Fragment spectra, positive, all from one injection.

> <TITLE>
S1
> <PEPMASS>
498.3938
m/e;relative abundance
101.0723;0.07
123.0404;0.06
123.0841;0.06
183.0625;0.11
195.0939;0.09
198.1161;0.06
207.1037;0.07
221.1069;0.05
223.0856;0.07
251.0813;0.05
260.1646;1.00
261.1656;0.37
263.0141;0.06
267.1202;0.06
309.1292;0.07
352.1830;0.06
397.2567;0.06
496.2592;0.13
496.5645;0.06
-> Best ion formula, uncertain: C32H52NO3+. This scan alone may not settle the call. Elutes at 11.5 min.
Fragment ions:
  260.1646: C16H22NO2+

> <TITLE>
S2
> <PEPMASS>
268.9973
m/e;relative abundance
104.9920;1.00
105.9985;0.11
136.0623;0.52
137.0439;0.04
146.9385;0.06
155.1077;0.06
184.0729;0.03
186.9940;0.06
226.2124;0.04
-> Reads as salt cluster ion (C6H9O6Na4+). Elutes at 12.6 min.

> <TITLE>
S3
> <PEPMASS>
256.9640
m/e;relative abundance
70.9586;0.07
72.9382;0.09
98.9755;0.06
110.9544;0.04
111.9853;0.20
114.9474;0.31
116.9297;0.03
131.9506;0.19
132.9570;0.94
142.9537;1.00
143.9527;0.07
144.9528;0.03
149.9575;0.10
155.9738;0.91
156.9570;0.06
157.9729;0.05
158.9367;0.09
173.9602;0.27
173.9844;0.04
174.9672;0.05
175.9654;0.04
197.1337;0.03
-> Likely inorganic or metal-containing ion. Elutes at 14.8 min.

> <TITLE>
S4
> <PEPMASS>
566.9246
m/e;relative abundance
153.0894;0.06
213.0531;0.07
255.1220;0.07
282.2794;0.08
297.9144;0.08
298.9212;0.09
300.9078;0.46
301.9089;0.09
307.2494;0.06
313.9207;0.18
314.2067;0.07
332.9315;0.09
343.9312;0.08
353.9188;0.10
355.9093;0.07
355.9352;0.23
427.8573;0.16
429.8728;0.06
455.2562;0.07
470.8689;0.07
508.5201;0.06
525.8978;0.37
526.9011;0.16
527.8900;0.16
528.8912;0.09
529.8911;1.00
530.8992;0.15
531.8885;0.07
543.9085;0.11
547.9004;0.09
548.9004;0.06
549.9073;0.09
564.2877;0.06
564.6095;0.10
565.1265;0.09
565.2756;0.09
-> Likely inorganic or metal-containing ion. Elutes at 12.6 min.

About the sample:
Species: Pseudomonas aeruginosa
Mass spectrometer: impact
Preparation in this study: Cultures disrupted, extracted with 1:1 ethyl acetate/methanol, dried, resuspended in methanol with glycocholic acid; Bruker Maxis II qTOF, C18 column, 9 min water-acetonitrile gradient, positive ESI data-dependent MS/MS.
Sample metadata: setting: static 24-well plate, 37 C; porcine gastric mucin % w/v: 1; medium: Cordwell artificial sputum medium; time: 72 h; strain: PAO1
Project: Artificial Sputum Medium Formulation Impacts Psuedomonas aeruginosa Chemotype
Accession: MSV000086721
